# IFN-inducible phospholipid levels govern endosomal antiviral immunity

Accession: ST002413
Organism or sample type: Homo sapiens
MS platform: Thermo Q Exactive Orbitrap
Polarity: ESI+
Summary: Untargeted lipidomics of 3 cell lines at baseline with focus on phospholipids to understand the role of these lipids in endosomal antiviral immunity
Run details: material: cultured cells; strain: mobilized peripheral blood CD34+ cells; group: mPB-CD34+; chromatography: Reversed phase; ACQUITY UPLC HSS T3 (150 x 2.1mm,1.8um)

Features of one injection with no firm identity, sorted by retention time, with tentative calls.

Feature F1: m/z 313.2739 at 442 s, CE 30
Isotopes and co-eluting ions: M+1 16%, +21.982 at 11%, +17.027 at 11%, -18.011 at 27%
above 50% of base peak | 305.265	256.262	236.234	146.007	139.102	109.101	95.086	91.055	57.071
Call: Best ion formula, uncertain: C19H37O3+.

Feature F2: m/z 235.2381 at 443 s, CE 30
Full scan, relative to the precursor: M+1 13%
above 50% of base peak | 118.123 [C6H16NO+]
10-50% | 132.138 [C7H18NO+]
below 10% | 119.126	104.107	76.076	58.066
Call: Best ion formula, uncertain: C12H31N2O2+. This spectrum alone may not be enough to confirm it.

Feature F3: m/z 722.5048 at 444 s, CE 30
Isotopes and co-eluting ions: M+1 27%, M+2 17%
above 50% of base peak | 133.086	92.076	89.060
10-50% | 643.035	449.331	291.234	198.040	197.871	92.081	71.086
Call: Best ion formula, uncertain: C37H72NO12+.

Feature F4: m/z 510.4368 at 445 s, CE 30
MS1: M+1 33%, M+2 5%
above 50% of base peak | 89.060
10-50% | 485.315	177.111	133.086	92.079	85.102 [C6H13+]	71.086 [C5H11+]	67.050	59.061	57.071 [C4H9+]
Call: Tentatively CCCCCCCCCCCCCCCOCCOCCOCCOCCOCCOCCO or a related isomer (C27H56O7, [M+NH4]+). Class: Organooxygen compounds.
Chance of each structure for C27H56O7 [M+NH4]+: CCCCCCCCCCCCCCCOCCOCCOCCOCCOCCOCCO (0.63); other (0.37)

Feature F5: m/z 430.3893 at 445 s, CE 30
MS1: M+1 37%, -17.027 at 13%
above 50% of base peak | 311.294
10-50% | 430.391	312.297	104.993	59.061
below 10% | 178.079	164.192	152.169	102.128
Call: Best ion formula, uncertain: C25H52NO4+.

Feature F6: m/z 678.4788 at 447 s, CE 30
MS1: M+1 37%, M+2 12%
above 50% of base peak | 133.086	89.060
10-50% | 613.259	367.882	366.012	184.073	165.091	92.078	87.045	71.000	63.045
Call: Fragments with one fitting formula: 133.086 C6H13O3+, 89.060 C4H9O2+, 87.045 C4H7O2+, 63.045 C2H7O2+. Possible markers: 133.086 (polyethylene glycol unit), 89.060 (polyethylene glycol unit).

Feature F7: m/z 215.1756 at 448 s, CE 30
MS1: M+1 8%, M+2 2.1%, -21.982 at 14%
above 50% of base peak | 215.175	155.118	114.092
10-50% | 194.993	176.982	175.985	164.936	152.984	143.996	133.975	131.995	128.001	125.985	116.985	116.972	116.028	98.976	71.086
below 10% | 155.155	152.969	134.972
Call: Best ion formula, uncertain: C11H23N2O2+. This spectrum alone may not be enough to confirm it. Much of the strong signal is not assigned to this ion.

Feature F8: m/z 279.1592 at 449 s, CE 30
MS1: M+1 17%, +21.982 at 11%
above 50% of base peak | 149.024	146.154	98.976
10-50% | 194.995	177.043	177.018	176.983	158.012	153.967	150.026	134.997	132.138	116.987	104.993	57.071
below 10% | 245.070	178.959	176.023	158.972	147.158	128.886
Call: Tentatively Dibutyl phthalate, CCCCOC(=O)c1ccccc1C(=O)OCCCC or a related isomer (C16H22O4, [M+H]+). Much of the strong signal is not assigned to this ion.

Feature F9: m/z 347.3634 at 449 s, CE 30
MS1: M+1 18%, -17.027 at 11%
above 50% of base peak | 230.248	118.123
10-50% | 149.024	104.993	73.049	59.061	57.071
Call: Fragments with one fitting formula: 118.123 C6H16NO+.

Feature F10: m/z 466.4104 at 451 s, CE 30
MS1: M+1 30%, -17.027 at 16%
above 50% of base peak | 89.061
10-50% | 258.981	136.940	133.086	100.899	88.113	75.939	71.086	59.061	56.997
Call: Fragments with one fitting formula: 89.061 C4H9O2+, 88.113 C5H14N+, 71.086 C5H11+, 56.997 C2HO2+. Possible markers: 89.061 (polyethylene glycol unit).

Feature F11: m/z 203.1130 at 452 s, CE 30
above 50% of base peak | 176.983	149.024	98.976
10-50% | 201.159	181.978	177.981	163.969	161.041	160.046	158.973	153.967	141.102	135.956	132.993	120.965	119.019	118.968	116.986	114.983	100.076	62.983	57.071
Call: Fragments with one fitting formula: 100.076 C5H10NO+. The spectrum may be mixed.

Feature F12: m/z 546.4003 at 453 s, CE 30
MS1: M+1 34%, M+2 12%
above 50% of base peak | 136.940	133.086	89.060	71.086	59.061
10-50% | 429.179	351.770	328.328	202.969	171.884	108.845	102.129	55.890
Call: Best ion formula, uncertain: C29H56NO8+. This spectrum alone may not be enough to confirm it. Much of the strong signal is not assigned to this ion.

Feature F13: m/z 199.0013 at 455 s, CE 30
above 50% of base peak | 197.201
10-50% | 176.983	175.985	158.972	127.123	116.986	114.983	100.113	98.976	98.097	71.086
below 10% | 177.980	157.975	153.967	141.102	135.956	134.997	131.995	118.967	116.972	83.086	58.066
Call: No confident match or formula. The spectrum may be mixed.

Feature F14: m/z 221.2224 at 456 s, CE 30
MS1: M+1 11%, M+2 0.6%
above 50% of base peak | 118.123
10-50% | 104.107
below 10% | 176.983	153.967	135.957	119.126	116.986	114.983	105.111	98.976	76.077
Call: Fragments with one fitting formula: 118.123 C6H16NO+, 104.107 C5H14NO+. Possible markers: 104.107 (choline).

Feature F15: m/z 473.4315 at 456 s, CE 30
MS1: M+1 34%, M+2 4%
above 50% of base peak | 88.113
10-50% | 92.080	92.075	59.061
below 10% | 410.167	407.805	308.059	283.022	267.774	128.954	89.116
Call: Fragments with one fitting formula: 88.113 C5H14N+. Formula candidates: C27H57N2O4+ (25% of fragment height).
